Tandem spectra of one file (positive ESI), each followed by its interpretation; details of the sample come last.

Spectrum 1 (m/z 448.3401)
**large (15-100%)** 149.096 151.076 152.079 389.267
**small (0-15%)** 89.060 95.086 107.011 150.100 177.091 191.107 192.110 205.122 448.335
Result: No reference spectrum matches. Formula: undetermined. Losses from the precursor: C3H9N to 389.267. Low-mass fragments fit 149.096 C10H13O+. RT 588 s.

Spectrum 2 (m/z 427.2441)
**large (15-100%)** 165.091 [C10H13O2+] 427.245 [C24H36NaO5+ (precursor)]
**small (0-15%)** 81.071 [C6H9+] 95.086 [C7H11+] 109.102 [C8H13+] 149.096 [C10H13O+] 151.075 [C9H11O2+] 167.105 [C8H16NaO2+] 189.016 [C8H6NaO4+] 191.107 [C12H15O2+] 205.123 [C13H17O2+] 291.232 [C19H31O2+] 301.141 [C16H22NaO4+] 315.121 [C16H20NaO5+]
Result: Ion C24H36NaO5+, likely [M+Na]+ of C24H36O5; structure open. This scan alone may not settle the call. RT 622 s.
Candidates for C24H36O5 [M+Na]+, with the chance of each: CCCCC(CC)COC(=O)c1ccccc1C(=O)OCC(CC)CCC(C)=O (in silico) (7%); 2-O-octanoyl 1-O-octyl benzene-1,2-dicarboxylate, CCCCCCCCOC(=O)c1ccccc1C(=O)OC(=O)CCCCCCC (4%); none of these (89%)

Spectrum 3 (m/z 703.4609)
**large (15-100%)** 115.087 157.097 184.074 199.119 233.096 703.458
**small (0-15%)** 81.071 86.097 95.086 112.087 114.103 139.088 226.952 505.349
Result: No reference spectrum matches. Formula: undetermined. Low-mass fragments fit 139.088 C7H11N2O+, 115.087 C5H11N2O+, 112.087 C5H10N3+, 95.086 C7H11+, 86.097 C5H12N+, 81.071 C6H9+. RT 580 s.

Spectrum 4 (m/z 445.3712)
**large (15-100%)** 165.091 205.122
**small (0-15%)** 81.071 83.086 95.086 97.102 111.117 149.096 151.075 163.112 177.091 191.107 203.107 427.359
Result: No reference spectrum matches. Formula candidates: C26H53O3S+ 0.71. The first would be C26H52O3S as [M+H]+. Under C26H53O3S+: peaks explained: 163.112 C11H15O+, 149.096 C10H13O+, 111.117 C8H15+, 97.102 C7H13+, 95.086 C7H11+, 83.086 C6H11+, 81.071 C6H9+. RT 635 s.

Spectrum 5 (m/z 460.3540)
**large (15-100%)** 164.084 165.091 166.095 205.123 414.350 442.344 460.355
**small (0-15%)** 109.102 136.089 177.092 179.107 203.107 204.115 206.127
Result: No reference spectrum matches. Formula candidates: C27H46N3O3+ 0.80; C25H51NO4P+ 0.19. The first would be C27H45N3O3 as [M+H]+. Under C27H46N3O3+: assigned ions: 442.344 C27H44N3O2+, 414.350 C26H44N3O+, 205.123 C13H17O2+, 203.107 C13H15O2+, 179.107 C11H15O2+, 177.092 C11H13O2+, 165.091 C10H13O2+. Losses from the precursor: H2O to 442.344, CH2O2 to 414.350. RT 636 s.

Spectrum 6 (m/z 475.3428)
**large (15-100%)** 179.071 [C10H11O3+] 429.337 [C28H45O3+ loss of CH2O2]
**small (0-15%)** 81.071 [C6H9+] 83.086 95.086 [C7H11+] 97.102 109.102 123.117 151.075 165.091 [C10H13O2+] 197.081 203.107 219.102 [C13H15O3+] 457.330 [C29H45O4+ loss of H2O]
Result: Composition C29H47O5+; not identified further. This scan alone may not settle the call. RT 629 s.

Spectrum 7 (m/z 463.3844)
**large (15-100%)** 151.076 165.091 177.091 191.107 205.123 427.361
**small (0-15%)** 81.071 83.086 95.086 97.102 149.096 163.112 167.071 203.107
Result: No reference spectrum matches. Formula: undetermined. Low-mass fragments fit 163.112 C11H15O+, 149.096 C10H13O+, 97.102 C7H13+, 95.086 C7H11+, 83.086 C6H11+, 81.071 C6H9+. RT 635 s.

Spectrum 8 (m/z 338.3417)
**large (15-100%)** 81.071 [C6H9+] 83.086 [C6H11+] 95.086 [C7H11+] 97.102 [C7H13+] 109.102 [C8H13+] 111.117 [C8H15+] 114.092 [C6H12NO+] 121.101 [C9H13+] 135.117 [C10H15+] 149.133 [C11H17+] 299.061 303.305 [C22H39+ loss of H2O + NH3] 321.316 [C22H41O+ loss of NH3] 338.342 [C22H44NO+ (precursor)]
Result: Ion C22H44NO+, likely [M+H]+ of C22H43NO; structure open. RT 623 s.

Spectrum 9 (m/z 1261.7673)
**large (15-100%)** 126.055 [C6H8NO2+] 138.055 [C7H8NO2+] 144.066 [C6H10NO3+] 168.066 [C8H10NO3+] 186.076 [C8H12NO4+] 204.087 [C8H14NO5+] 366.140 [C14H24NO10+]
**small (0-15%)** 84.045 [C4H6NO+] 96.045 [C5H6NO+] 97.029 [C5H5O2+] 98.061 [C5H8NO+] 127.039 554.516 572.524
Result: Best ion formula, uncertain: C60H113N2O25+. This ion alone may not settle the call. RT 616 s.

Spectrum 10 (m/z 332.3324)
**large (15-100%)** 91.055 [C7H7+] 240.269 [C16H34N+ loss of C7H8] 332.332 [C23H42N+ (precursor)]
**small (0-15%)** 123.085 126.022
Result: Tentatively Benzyl-dimethyl-tetradecylammonium, CCCCCCCCCCCCCC[N+](C)(C)Cc1ccccc1 or a related isomer (C23H42N, [M]+). RT 619 s.
Candidates, with the chance of each: Benzyl-dimethyl-tetradecylammonium, CCCCCCCCCCCCCC[N+](C)(C)Cc1ccccc1 as [M]+ (62%); Piptamine(antibiotic), CCCCCCCCCCCCCCCN(C)Cc1ccccc1 as [M+H]+ (4%); N-benzylhexadecan-1-amine, CCCCCCCCCCCCCCCCNCc1ccccc1 as [M+H]+ (4%); none of these (30%)

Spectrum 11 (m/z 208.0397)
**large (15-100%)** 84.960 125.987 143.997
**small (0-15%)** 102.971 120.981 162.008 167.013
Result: Likely calcium adduct ion: CaC7H10N3O2+. RT 554 s.

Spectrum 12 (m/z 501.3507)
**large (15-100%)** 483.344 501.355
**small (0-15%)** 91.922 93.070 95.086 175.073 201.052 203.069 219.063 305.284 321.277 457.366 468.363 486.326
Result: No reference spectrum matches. Formula: undetermined. Low-mass fragments fit 95.086 C7H11+, 93.070 C7H9+. RT 635 s.

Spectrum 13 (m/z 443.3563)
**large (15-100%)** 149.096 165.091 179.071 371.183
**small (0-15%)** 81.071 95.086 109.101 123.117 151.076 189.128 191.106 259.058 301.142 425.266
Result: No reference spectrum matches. Formula candidates: C26H51O3S+ 0.17. Low-mass fragments fit 149.096 C10H13O+, 109.101 C8H13+, 95.086 C7H11+, 81.071 C6H9+. RT 610 s.

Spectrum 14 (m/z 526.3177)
**large (15-100%)** 88.040 [C3H6NO2+] 104.108 [C5H14NO+] 105.111 106.050 [C3H8NO3+] 142.027 [C2H9NO4P+] 155.011 [C3H8O5P+] 184.074 [C5H15NO4P+] 185.077 341.305 [C21H41O3+]
**small (0-15%)** 86.097 [C5H12N+] 95.086 [C7H11+] 186.078 354.302 [C21H40NO3+] 421.272 [C21H42O6P+]
Result: A weak lead: LPS 18:0, C24H48NO9P, [M+H]+. RT 594 s.

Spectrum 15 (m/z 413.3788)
**large (15-100%)** 149.096 [C10H13O+] 189.128 [C13H17O+]
**small (0-15%)** 95.086 121.101 151.076 165.091 174.104 175.112 [C12H15O+] 179.106 191.107 203.143 [C14H19O+] 205.123 413.379 [C29H49O+ (precursor)]
Result: Tentatively alpha-Tocopherol, Cc1c(C)c2c(c(C)c1O)CCC(C)(CCCC(C)CCCC(C)CCCC(C)C)O2 or a related isomer (C29H50O2, [M+H-H2O]+). RT 626 s.
Candidates, with the chance of each: alpha-Tocopherol, Cc1c(C)c2c(c(C)c1O)CCC(C)(CCCC(C)CCCC(C)CCCC(C)C)O2 as [M+H-H2O]+ (61%); 2,5,7,8-tetramethyl-2-(4,8,12-trimethyltridecyl)chromene, Cc1cc(C)c2c(c1C)OC(C)(CCCC(C)CCCC(C)CCCC(C)C)C=C2 as [M+H]+ (in silico) (4%); 2-hexadecyl-2,5,7,8-tetramethyl-3,4-dihydrochromen-6-ol, CCCCCCCCCCCCCCCCC1(C)CCc2c(C)c(O)c(C)c(C)c2O1 as [M+H-H2O]+ (3%); Cc1cc(C)c2c(c1C)OC(C)(CCCC(C)CCCC(C)CCCC(C)C)C(O)C2 as [M+H-H2O]+ (3%); Cc1c(C)c2c(c(C)c1O)CC(C)(CCCC(C)CCCC(C)CCCC(C)C)OC2 as [M+H-H2O]+ (3%); none of these (26%)

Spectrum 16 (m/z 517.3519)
**large (15-100%)** 321.277 [C19H38NaO2+] 484.354 499.339 [C29H48NaO5+ loss of H2O] 517.351 [C29H50NaO6+ (precursor)]
**small (0-15%)** 79.907 81.071 [C6H9+] 86.989 91.922 219.044 219.064 [C10H12NaO4+] 372.814 457.327 [C27H46NaO4+ loss of C2H4O2] 473.360 [C28H50NaO4+ loss of CO2] 484.720
Result: Ion C29H50NaO6+, likely [M+Na]+ of C29H50O6; structure open. RT 617 s.

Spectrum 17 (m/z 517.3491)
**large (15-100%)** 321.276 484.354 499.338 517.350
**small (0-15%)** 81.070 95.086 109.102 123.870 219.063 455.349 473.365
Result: Ion C29H50NaO6+, likely [M+Na]+ of C29H50O6; structure open. RT 620 s.

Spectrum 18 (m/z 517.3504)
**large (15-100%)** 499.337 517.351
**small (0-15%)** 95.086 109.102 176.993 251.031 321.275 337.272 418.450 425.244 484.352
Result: Best ion formula, uncertain: C29H50NaO6+. This scan alone may not settle the call. RT 604 s.

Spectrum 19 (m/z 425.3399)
**large (15-100%)** 81.071 [C6H9+] 109.102 [C8H13+] 165.091 [C10H13O2+] 203.107 [C13H15O2+] 425.340 [C29H45O2+ (precursor)]
**small (0-15%)** 83.086 [C6H11+] 95.086 [C7H11+] 123.117 [C9H15+] 149.096 [C10H13O+] 189.090 191.106 [C12H15O2+] 205.123 [C13H17O2+] 217.122 [C14H17O2+] 229.122 [C15H17O2+]
Result: Best ion formula, uncertain: C29H45O2+. This scan alone may not settle the call. RT 631 s.
Candidates, with the chance of each: alpha-Tocotrienol, CC(C)=CCCC(C)=CCCC(C)=CCCC1(C)CCc2c(C)c(O)c(C)c(C)c2O1 as [M+H]+ (31%); C=C(CCC=C(C)CCC=C(C)CCC=C(C)C)CCc1c(C)c(O)c(C)c(C)c1O as [M+H]+ (5%); CC(C)=CCCC(C)=CCCC(C)=CCCC(C)(O)CCc1c(C)c(O)c(C)c(C)c1O as [M+H-H2O]+ (3%); C=CC(=C(C)CCC=C(C)CCCC(C)C)C1(C)CCc2c(C)c(O)c(C)c(C)c2O1 as [M+H]+ (3%); CC(C)=CCCC(C)=CCCC(C)=CCCC(C)(O)CCc1c(C)c(C)c(O)c(O)c1C as [M+H-H2O]+ (3%); none of these (55%)

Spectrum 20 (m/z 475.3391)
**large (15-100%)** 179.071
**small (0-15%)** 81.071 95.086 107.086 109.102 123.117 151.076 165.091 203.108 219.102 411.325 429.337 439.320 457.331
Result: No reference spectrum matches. Formula candidates: C27H48NaO5+ 0.19. Losses from the precursor: H2O to 457.331. Low-mass fragments fit 95.086 C7H11+, 81.071 C6H9+. RT 630 s.

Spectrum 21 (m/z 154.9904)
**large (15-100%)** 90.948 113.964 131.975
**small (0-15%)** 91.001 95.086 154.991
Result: Reads as inorganic or metal-containing ion. RT 586 s.

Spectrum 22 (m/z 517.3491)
**large (15-100%)** 219.063 [C10H12NaO4+] 321.277 [C19H38NaO2+] 484.354 499.339 [C29H48NaO5+ loss of H2O] 517.351 [C29H50NaO6+ (precursor)]
**small (0-15%)** 91.924 201.052 [C10H10NaO3+] 449.266 455.349 [C28H48NaO3+ loss of CH2O3] 456.322 [C27H45NaO4+•] 457.331 [C27H46NaO4+ loss of C2H4O2] 471.340 473.364
Result: Ion C29H50NaO6+, likely [M+Na]+ of C29H50O6; structure open. RT 614 s.

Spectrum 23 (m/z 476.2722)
**large (15-100%)** 313.274 [C19H37O3+] 415.222 [C19H37NaO6P+ loss of C2H7NO] 433.233 [C19H39NaO7P+ loss of C2H5N] 476.274 [C21H44NNaO7P+ (precursor)]
**small (0-15%)** 89.060 [C4H9O2+] 120.966 133.086 [C6H13O3+] 145.998 149.096 165.091 176.992 177.112 195.004 [C3H9NaO6P+] 353.266
Result: A weak lead: LPE 16:0, C21H44NO7P, [M+Na]+. RT 564 s.

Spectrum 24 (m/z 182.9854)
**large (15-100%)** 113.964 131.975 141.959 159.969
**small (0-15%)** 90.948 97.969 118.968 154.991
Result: Reads as inorganic or metal-containing ion. RT 580 s.

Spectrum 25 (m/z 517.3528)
**large (15-100%)** 337.271 [C19H38NaO3+] 499.340 [C29H48NaO5+ loss of H2O] 517.350 [C29H50NaO6+ (precursor)]
**small (0-15%)** 176.993 203.068 [C10H12NaO3+] 219.064 251.028 337.230 424.292 425.302 [C26H42NaO3+ loss of C3H8O3] 469.330 471.244 502.327
Result: Best ion formula, uncertain: C29H50NaO6+. RT 601 s.

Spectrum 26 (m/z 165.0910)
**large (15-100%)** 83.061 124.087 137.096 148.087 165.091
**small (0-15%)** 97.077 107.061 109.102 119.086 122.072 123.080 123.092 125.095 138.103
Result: Composition C10H13O2+; not identified further. This scan alone may not settle the call. RT 633 s.

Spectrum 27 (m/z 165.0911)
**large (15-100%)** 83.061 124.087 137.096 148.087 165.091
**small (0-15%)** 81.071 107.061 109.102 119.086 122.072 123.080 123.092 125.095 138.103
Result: Composition C10H13O2+; not identified further. Possibly formed in the source. RT 620 s.

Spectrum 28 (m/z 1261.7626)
**large (15-100%)** 126.055 [C6H8NO2+] 138.055 [C7H8NO2+] 144.066 [C6H10NO3+] 168.066 [C8H10NO3+] 186.076 [C8H12NO4+] 204.087 [C8H14NO5+] 366.140 [C14H24NO10+]
**small (0-15%)** 84.045 [C4H6NO+] 96.045 [C5H6NO+] 97.029 [C5H5O2+] 98.061 [C5H8NO+] 282.280 [C18H36NO+] 554.516 572.525
Result: Best ion formula, uncertain: C60H113N2O25+. This ion alone may not settle the call. RT 617 s.

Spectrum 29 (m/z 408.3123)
**large (15-100%)** 108.045 [C6H6NO+] 408.312 [C24H42NO4+ (precursor)]
**small (0-15%)** 81.070 91.921 98.038 129.060 149.096 [C10H13O+] 157.905 271.218 373.273 [C24H37O3+ loss of H2O + NH3]
Result: Best ion formula, uncertain: C24H42NO4+. This scan alone may not settle the call. RT 558 s.

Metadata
Organism: Mus musculus
MS platform: Q Exactive
Study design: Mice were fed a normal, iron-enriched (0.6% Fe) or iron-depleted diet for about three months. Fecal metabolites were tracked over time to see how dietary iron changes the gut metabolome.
Sample metadata: material: feces; extract: methanol-water (4:1); health: healthy; method: C18 reverse phase, positive ESI, Q Exactive
Study: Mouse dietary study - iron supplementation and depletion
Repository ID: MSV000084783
